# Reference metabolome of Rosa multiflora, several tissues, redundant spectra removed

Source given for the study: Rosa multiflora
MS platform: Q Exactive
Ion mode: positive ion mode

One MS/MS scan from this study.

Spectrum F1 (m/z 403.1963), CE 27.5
ions = {67.0551: (41, "C5H7+"), 79.0550: (30, "C6H7+"), 81.0705: (100, "C6H9+"), 91.0548: (45, "C7H7+"), 95.0861: (29, "C7H11+"), 105.0703: (57, "C8H9+"), 119.0859: (37, "C9H11+"), 121.1015: (28, "C9H13+"), 147.1169: (94, "C11H15+"), 165.1275: (65, "C11H17O+")}
Call: Best ion formula, uncertain: C19H31O9+. (p = 0.84)
